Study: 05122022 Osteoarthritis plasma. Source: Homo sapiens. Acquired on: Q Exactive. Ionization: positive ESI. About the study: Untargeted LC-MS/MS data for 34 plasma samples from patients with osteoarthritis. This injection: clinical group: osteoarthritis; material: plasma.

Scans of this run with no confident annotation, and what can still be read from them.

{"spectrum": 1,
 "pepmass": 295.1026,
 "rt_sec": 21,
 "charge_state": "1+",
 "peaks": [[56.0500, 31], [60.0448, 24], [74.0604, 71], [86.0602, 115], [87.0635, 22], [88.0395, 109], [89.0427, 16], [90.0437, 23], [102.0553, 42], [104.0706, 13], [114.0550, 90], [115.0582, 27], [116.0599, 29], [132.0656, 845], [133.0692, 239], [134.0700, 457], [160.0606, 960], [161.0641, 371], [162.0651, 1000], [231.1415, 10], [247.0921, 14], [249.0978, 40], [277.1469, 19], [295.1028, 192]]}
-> Low-mass fragments fit 160.0606 C6H10NO4+, 132.0656 C5H10NO3+, 114.0550 C5H8NO2+, 88.0395 C3H6NO2+, 86.0602 C4H8NO+, 74.0604 C3H8NO+. No confident formula. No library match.

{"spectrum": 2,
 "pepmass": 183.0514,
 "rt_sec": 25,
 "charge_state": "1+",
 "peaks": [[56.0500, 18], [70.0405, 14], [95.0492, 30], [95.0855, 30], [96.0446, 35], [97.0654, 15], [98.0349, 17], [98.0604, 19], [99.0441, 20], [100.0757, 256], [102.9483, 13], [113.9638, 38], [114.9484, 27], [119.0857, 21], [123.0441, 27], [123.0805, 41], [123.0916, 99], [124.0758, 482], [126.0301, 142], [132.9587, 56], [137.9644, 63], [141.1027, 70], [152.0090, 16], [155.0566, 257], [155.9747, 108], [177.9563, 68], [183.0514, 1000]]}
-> Tentative composition C6H7N4O3+. This spectrum alone may not be enough to confirm it.

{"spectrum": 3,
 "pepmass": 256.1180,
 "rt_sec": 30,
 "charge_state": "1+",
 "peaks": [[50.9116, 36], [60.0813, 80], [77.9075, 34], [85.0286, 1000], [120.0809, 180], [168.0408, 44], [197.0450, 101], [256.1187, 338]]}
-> Tentatively 2-furoylcarnitine, C[N+](C)(C)CC(CC(=O)[O-])OC(=O)c1ccco1 (C12H17NO5, [M+H]+).
Ranked candidates for C12H17NO5 [M+H]+: 2-furoylcarnitine, C[N+](C)(C)CC(CC(=O)[O-])OC(=O)c1ccco1 (0.64); other (0.36)
Peak formulas, by exact mass: 256.1187 = precursor; 197.0450 = C9H9O5+ (C3H9N lost); 120.0809 = C8H10N+ (C4H8O5 lost); 85.0286 = C4H5O2+ (C8H13NO3 lost); 60.0813 = C3H10N+ (C9H8O5 lost)

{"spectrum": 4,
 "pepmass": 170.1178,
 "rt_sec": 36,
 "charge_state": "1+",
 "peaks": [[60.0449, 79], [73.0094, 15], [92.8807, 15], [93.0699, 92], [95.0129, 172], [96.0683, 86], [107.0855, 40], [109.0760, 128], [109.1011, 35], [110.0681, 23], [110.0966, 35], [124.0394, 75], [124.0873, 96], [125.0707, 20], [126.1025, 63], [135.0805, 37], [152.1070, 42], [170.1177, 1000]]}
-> Tentative composition C9H16NO2+.

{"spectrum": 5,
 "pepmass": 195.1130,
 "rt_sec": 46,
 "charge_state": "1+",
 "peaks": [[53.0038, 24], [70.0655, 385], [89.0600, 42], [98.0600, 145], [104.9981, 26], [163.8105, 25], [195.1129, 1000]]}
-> [M+H]+ of C10H14N2O2; a weak lead is O=C1C2CCCN2C(=O)C2CCCN12 or something close to it. Class: Carboxylic acids and derivatives.
Ranked candidates for C10H14N2O2 [M+H]+: O=C1C2CCCN2C(=O)C2CCCN12 (0.61); C=CCC1NC(=O)C2CCCN2C1=O (0.04); other (0.35)
Peak formulas, by exact mass: 195.1129 = precursor; 98.0600 = C5H8NO+ (C5H7NO lost); 70.0655 = C4H8N+ (C6H7NO2 lost)

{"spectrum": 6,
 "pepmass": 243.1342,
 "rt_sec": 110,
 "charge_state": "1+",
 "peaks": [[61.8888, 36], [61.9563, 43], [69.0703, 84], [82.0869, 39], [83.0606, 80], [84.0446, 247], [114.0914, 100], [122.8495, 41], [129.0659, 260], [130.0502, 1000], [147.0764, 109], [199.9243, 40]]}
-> Ion C11H19N2O4+, likely [M+H]+ of C11H18N2O4; structure open. Class: Carboxylic acids and derivatives.
Peak formulas, by exact mass: 147.0764 = C5H11N2O3+ (C6H8O lost); 130.0502 = C5H8NO3+ (C6H11NO lost); 129.0659 = C5H9N2O2+ (C6H10O2 lost); 114.0914 = C6H12NO+ (C5H7NO3 lost); 84.0446 = C4H6NO+ (C7H13NO3 lost); 83.0606 = C4H7N2+ (C7H12O4 lost); 69.0703 = C5H9+ (C6H10N2O4 lost)

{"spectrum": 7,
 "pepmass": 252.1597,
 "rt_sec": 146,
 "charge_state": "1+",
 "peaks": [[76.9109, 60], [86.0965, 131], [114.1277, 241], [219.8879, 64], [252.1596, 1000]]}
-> Ion C14H22NO3+, likely [M+H]+ of C14H21NO3; structure open.
Peak formulas, by exact mass: 252.1596 = precursor; 114.1277 = C7H16N+ (C7H6O3 lost); 86.0965 = C5H12N+ (C9H10O3 lost)

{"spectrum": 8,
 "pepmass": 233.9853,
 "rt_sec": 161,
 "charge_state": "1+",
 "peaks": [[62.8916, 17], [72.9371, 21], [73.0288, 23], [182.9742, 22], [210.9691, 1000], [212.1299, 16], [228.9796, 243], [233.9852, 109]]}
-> Reads as inorganic or metal-containing ion.

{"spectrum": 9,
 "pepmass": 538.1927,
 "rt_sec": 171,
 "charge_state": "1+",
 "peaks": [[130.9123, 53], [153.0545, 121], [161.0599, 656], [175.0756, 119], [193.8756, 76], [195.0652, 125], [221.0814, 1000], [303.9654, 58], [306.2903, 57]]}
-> Tentative composition C25H32NO12+.
Peak formulas, by exact mass: 221.0814 = C12H13O4+; 195.0652 = C10H11O4+; 175.0756 = C11H11O2+; 161.0599 = C10H9O2+; 153.0545 = C8H9O3+

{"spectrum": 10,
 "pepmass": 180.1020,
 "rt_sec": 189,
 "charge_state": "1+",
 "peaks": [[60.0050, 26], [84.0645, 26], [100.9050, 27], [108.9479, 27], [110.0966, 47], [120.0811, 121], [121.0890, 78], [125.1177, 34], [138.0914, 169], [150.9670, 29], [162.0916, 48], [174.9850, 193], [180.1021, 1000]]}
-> Tentative composition C10H14NO2+. This spectrum alone may not be enough to confirm it.
Peak formulas, by exact mass: 180.1021 = precursor; 162.0916 = C10H12NO+ (H2O lost); 138.0914 = C8H12NO+ (C2H2O lost); 121.0890 = C8H11N+•; 120.0811 = C8H10N+ (C2H4O2 lost); 110.0966 = C7H12N+ (C3H2O2 lost)

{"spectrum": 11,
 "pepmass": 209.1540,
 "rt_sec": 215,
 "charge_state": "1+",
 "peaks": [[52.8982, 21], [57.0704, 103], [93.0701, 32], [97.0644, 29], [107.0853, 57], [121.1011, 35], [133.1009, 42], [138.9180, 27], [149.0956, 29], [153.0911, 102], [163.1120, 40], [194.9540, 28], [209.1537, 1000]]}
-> Ion C13H21O2+, likely [M+H]+ of C13H20O2; structure open.
Ranked candidates for C13H20O2 [M+H]+: CC(=O)C=CC12OC1(C)CCCC2(C)C (0.23); other (0.77)
Peak formulas, by exact mass: 209.1537 = precursor; 163.1120 = C11H15O+ (C2H6O lost); 153.0911 = C9H13O2+ (C4H8 lost); 149.0956 = C10H13O+ (C3H8O lost); 133.1009 = C10H13+ (C3H8O2 lost); 121.1011 = C9H13+ (C4H8O2 lost); 107.0853 = C8H11+ (C5H10O2 lost); 97.0644 = C6H9O+ (C7H12O lost); 93.0701 = C7H9+ (C6H12O2 lost); 57.0704 = C4H9+ (C9H12O2 lost)

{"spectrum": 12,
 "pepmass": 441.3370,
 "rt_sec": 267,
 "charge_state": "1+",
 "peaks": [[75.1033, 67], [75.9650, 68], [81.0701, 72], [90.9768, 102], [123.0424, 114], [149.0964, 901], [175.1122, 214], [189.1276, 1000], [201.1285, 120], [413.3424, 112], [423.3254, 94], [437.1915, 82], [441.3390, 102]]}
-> Tentative composition C29H45O3+. This spectrum alone may not be enough to confirm it.
Peak formulas, by exact mass: 441.3390 = precursor; 423.3254 = C29H43O2+ (H2O lost); 413.3424 = C28H45O2+ (CO lost); 201.1285 = C14H17O+; 189.1276 = C13H17O+; 175.1122 = C12H15O+; 149.0964 = C10H13O+; 81.0701 = C6H9+

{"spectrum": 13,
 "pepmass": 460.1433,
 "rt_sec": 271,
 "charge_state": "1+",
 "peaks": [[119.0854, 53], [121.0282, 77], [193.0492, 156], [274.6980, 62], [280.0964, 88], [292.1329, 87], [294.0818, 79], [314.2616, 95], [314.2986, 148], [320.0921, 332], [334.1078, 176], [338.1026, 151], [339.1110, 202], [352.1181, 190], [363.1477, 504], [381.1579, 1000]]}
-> Candidate ion formulas, none certain: C23H26NO7S+ (score 0.85, explains 82%). Top candidate: [M+H]+ of C23H25NO7S. Assuming C23H26NO7S+: assigned ions: 352.1181 C20H18NO5+, 338.1026 C19H16NO5+, 334.1078 C20H16NO4+, 320.0921 C19H14NO4+, 292.1329 C19H18NO2+, 280.0964 C17H14NO3+, 193.0492 C10H9O4+, 121.0282 C7H5O2+, 119.0854 C9H11+. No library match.

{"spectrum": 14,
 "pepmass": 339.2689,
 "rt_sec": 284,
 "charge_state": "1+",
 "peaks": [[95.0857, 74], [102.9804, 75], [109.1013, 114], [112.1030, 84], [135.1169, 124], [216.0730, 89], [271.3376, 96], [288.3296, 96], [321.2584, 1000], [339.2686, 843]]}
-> Tentative composition C24H35O+.
Ranked candidates for C24H34O [M+H]+: C=CC(=CC(=CCC)C(C)O)CC(C)CC1=CC2=CC=CCC2CC1 (0.11); C=C1CCC2(CCC3C4C=CC5=CC(C)CCC5(C)C4CCC32C)O1 (0.08); CC1(C)C=CC(C)(C)C=C2C(=C1)CCC1C2CCC2(C)C(=O)CCC12 (0.07); other (0.74)
Peak formulas, by exact mass: 339.2686 = precursor; 321.2584 = C24H33+ (H2O lost); 135.1169 = C10H15+; 109.1013 = C8H13+; 95.0857 = C7H11+

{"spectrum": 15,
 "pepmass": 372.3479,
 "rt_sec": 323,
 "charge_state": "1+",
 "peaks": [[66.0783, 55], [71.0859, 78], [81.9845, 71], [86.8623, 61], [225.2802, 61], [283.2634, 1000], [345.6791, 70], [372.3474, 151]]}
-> Tentative composition C22H46NO3+.
Peak formulas, by exact mass: 372.3474 = precursor; 283.2634 = C18H35O2+ (C4H11NO lost); 71.0859 = C5H11+

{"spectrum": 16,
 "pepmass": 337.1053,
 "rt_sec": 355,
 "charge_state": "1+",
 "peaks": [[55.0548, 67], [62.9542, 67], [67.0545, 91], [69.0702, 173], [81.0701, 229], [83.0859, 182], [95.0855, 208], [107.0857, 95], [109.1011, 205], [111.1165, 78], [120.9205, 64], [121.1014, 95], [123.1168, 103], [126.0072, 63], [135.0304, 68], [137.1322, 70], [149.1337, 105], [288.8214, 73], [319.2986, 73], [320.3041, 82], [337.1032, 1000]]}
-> Tentative composition C18H18NaO5+.
Peak formulas, by exact mass: 337.1032 = precursor; 121.1014 = C9H13+; 109.1011 = C8H13+; 107.0857 = C8H11+; 95.0855 = C7H11+; 83.0859 = C6H11+; 81.0701 = C6H9+; 69.0702 = C5H9+; 67.0545 = C5H7+; 55.0548 = C4H7+

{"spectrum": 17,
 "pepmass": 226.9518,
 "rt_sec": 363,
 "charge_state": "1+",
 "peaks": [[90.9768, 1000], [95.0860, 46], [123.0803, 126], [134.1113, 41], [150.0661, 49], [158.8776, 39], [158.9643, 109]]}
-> Reads as inorganic or metal-containing ion.
